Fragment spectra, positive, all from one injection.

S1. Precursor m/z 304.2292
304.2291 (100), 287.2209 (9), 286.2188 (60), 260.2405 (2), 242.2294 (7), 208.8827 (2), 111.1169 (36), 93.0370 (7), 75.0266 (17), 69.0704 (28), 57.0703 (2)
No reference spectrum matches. Tentative formulas, best first: C16H34NO2S+ 0.60. Top candidate: [M+H]+ of C16H33NO2S. Under C16H34NO2S+: main product ions: 286.2188 C16H32NOS+, 111.1169 C8H15+, 93.0370 C3H9OS+, 75.0266 C3H7S+, 69.0704 C5H9+. Mass differences fit H2O to 286.2188. RT 8.9 min.

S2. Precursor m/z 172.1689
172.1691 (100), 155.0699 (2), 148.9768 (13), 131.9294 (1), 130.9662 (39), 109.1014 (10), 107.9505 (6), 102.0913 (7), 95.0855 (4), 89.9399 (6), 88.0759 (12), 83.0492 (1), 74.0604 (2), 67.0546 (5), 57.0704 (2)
C10H22NO+; most likely C10H21NO as [M+H]+. No structure assigned. RT 8.9 min.

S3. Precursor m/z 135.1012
89.0600 (23, C4H9O2+ loss of C2H6O), 73.0653 (100, C4H9O+ from *CCOCC)
[M+H]+ of C6H14O3, probably 2-(2-Ethoxyethoxy)ethanol, CCOCCOCCO. (p = 0.80). RT 8.9 min.
Structure candidates for C6H14O3 [M+H]+, most likely first: 2-(2-Ethoxyethoxy)ethanol, CCOCCOCCO, p=0.80; none of these, p=0.20

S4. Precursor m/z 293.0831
293.0826 (32, precursor), 251.0363 (36, C12H11O4S+ loss of C3H6), 157.9982 (5), 157.0492 (62, C7H9O4+), 156.9950 (100, C6H5O3S+ from *S(=O)(=O)c1ccc(O)cc1), 129.0182 (6, C5H5O4+), 121.0397 (9), 115.0390 (12, C5H7O3+), 111.0441 (13, C6H7O2+), 109.0286 (13, C6H5O2+)
[M+H]+ of C15H16O4S, probably 4-((4-Isopropoxyphenyl)sulfonyl)phenol, CC(C)Oc1ccc(S(=O)(=O)c2ccc(O)cc2)cc1. (p = 0.86). RT 8.9 min.
Structure candidates for C15H16O4S [M+H]+, most likely first: 4-((4-Isopropoxyphenyl)sulfonyl)phenol, CC(C)Oc1ccc(S(=O)(=O)c2ccc(O)cc2)cc1, p=0.86; none of these, p=0.14

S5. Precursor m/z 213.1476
196.1317 (9), 173.1723 (18), 135.9308 (7), 133.9300 (10), 127.1114 (100, C8H15O+ loss of C4H6O2), 123.0805 (13, C8H11O+ loss of C4H10O2), 121.1011 (8, C9H13+ loss of C3H8O3), 109.1014 (47, C8H13+), 95.0856 (36, C7H11+), 81.0705 (14, C6H9+), 67.0550 (9, C5H7+), 59.8893 (7)
C12H21O3+; most likely C12H20O3 as [M+H]+. No structure assigned. (p = 0.71). RT 8.9 min.

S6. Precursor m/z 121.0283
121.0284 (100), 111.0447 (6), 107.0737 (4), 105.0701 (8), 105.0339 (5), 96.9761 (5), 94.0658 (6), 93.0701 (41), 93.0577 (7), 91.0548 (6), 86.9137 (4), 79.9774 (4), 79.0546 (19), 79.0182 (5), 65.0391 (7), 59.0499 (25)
Best ion formula, uncertain: C7H5O2+. This scan alone may not settle the call. RT 8.9 min.

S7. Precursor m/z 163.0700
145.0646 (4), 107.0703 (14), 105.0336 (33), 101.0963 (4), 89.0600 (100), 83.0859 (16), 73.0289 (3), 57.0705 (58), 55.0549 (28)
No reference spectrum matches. No formula scored well. Low-mass fragments fit 107.0703 C4H11O3+, 89.0600 C4H9O2+. Possible markers: 89.0600 (polyethylene glycol unit). RT 9.0 min.

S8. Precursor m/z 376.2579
376.2579 (100, precursor), 358.2472 (2, C21H32N3O2+ loss of H2O), 303.1871 (1), 302.1853 (14, C17H24N3O2+ loss of C4H10O), 294.1882 (1), 293.1849 (10, C16H25N2O3+ loss of C5H9N), 292.2009 (5, C16H26N3O2+ from *Nc1cc(NC(=O)C(C)(C)C)cc(NC(=O)C(C)(C)C)c1), 275.1746 (1, C16H23N2O2+ from *c1cc(NC(=O)C(C)(C)C)cc(NC(=O)C(C)(C)C)c1), 209.1280 (5, C11H17N2O2+), 57.0704 (1, C4H9+ from *C(C)(C)C)
[M+H]+ of C21H33N3O3, probably CC(C)(C)C(=O)Nc1cc(NC(=O)C(C)(C)C)cc(NC(=O)C(C)(C)C)c1. Likely class: Benzene and substituted derivatives. (p = 0.76). RT 9.0 min.
Structure candidates for C21H33N3O3 [M+H]+, most likely first: CC(C)(C)C(=O)Nc1cc(NC(=O)C(C)(C)C)cc(NC(=O)C(C)(C)C)c1, p=0.76; none of these, p=0.24

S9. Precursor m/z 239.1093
239.1094 (93, precursor), 221.0984 (5, C13H17OS+ loss of H2O), 188.1196 (3), 177.0542 (13), 175.1473 (23, C13H19+ loss of O2S), 163.0750 (80, C10H11O2+ loss of C3H8S), 149.0231 (53), 148.1199 (3), 147.1167 (37, C11H15+ loss of C2H4O2S), 133.1012 (15, C10H13+), 123.0808 (5, C8H11O+), 119.0858 (5, C9H11+), 109.1011 (3), 105.0337 (100, C7H5O+), 103.0754 (19, C5H11O2+), 95.0858 (4), 89.0601 (3), 59.0498 (40, C3H7O+)
Best ion formula, uncertain: C13H19O2S+. (p = 0.83). RT 9.0 min.

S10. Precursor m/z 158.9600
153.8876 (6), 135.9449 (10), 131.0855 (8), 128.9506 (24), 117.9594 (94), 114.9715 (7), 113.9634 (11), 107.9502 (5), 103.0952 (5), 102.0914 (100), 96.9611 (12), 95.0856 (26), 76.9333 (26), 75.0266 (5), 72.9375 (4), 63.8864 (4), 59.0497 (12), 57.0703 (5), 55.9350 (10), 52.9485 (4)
Reads as inorganic or metal-containing ion. (p = 0.80). RT 9.0 min.

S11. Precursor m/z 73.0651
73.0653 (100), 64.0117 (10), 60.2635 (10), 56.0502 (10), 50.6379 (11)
The ion is C4H9O+. This scan alone may not settle the call. RT 9.0 min.

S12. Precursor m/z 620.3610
415.2320 (25, C21H35O8+), 397.2211 (29, C21H33O7+), 379.2104 (8), 245.1381 (12, C12H21O5+), 228.1311 (8), 227.1272 (100, C12H19O4+), 189.1120 (25, C9H17O4+), 171.1012 (53, C9H15O3+), 153.0903 (11, C9H13O2+), 125.0960 (21, C8H13O+), 97.1015 (15, C7H13+)
Best ion formula, uncertain: C30H54NO12+. RT 9.0 min.

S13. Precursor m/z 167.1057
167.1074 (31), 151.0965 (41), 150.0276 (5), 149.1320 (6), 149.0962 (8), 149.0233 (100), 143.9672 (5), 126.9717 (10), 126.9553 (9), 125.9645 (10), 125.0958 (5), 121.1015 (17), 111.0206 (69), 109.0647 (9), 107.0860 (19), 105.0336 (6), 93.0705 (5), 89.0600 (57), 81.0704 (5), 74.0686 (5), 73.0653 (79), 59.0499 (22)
The ion is C10H15O2+. RT 9.0 min.

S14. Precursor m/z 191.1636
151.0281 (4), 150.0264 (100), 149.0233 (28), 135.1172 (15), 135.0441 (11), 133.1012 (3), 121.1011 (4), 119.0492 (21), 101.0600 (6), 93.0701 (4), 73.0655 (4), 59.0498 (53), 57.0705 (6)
Best ion formula, uncertain: C10H23O3+. Some main peaks are unassigned, so the spectrum may be mixed. RT 9.1 min.

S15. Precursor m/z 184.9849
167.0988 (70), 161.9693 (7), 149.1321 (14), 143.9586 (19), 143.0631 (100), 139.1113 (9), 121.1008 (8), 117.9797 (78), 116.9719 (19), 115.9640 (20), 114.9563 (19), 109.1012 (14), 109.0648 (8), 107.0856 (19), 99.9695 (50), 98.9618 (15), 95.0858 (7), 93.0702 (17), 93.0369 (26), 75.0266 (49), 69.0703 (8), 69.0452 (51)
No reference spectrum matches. No formula scored well. RT 9.1 min.

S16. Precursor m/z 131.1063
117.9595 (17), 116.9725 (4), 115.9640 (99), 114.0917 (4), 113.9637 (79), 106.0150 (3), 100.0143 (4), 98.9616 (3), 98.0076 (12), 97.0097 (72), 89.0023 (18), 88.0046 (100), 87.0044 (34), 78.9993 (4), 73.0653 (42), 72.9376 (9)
C7H15O2+; most likely C7H14O2 as [M+H]+. No structure assigned. Some main peaks are unassigned, so the spectrum may be mixed. RT 9.1 min.

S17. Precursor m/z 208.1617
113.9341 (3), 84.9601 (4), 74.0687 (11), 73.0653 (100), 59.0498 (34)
C10H23O4+; most likely C10H22O4 as [M+H]+. No structure assigned. The selected precursor is its M+1 isotope peak. (p = 0.92). RT 9.1 min.

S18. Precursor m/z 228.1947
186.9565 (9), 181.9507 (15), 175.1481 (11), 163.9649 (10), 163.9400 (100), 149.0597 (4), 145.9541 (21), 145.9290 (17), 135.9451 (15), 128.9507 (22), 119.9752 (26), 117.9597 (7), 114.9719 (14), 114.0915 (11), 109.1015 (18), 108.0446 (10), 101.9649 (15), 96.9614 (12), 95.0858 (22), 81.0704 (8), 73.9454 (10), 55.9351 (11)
The ion is C13H26NO2+. Some main peaks are unassigned, so the spectrum may be mixed. RT 9.1 min.

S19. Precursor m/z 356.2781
249.1840 (100), 177.0910 (35, C11H13O2+), 176.1188 (32, C12H16O+•), 161.0955 (96, C11H13O+), 159.9219 (8), 125.0955 (8, C8H13O+), 115.0088 (8), 112.8869 (8), 69.0704 (7, C5H9+)
Best ion formula, uncertain: C20H38NO4+. (p = 0.78). RT 9.1 min.

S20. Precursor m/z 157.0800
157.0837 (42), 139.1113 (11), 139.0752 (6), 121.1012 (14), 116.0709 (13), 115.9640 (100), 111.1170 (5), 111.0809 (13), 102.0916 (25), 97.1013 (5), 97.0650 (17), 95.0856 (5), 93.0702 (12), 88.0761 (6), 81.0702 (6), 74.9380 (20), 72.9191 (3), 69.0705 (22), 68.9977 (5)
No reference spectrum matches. No formula scored well. Low-mass fragments fit 97.1013 C7H13+, 93.0702 C7H9+, 81.0702 C6H9+, 69.0705 C5H9+. RT 9.2 min.

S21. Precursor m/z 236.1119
216.0706 (8), 215.9757 (8), 214.9790 (8), 179.1065 (9), 166.9846 (9), 161.1334 (7), 159.0648 (100, C7H11O4+ loss of C2H7NO2), 150.9897 (9), 149.9385 (7), 113.9331 (6), 101.0599 (42, C5H9O2+), 95.0859 (7, C7H11+), 89.0602 (14, C4H9O2+), 82.9573 (8), 79.9210 (6), 59.0498 (9, C3H7O+), 57.0340 (9, C3H5O+)
C9H18NO6+; most likely C9H14O6 as [M+NH4]+. No structure assigned. This scan alone may not settle the call. (p = 0.92). RT 9.2 min.
Structure candidates for C9H14O6 [M+NH4]+, most likely first: triacetin, CC(=O)OCC(COC(C)=O)OC(C)=O, p=0.21; 1,1-diacetyloxypropan-2-yl acetate, CC(=O)OC(C)C(OC(C)=O)OC(C)=O, p=0.21; none of these, p=0.58

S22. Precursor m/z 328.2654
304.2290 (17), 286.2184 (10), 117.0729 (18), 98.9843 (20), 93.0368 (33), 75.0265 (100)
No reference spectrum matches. Tentative formulas, best first: C19H38NOS+ 0.22. RT 9.2 min.

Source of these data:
Listed for the study as a whole: Bacteria, Fungi
Acquired on: Q Exactive Plus
Study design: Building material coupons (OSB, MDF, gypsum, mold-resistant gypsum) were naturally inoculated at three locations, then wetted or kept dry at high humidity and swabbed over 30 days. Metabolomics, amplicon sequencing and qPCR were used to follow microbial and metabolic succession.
Material: building material coupon swab
Setting: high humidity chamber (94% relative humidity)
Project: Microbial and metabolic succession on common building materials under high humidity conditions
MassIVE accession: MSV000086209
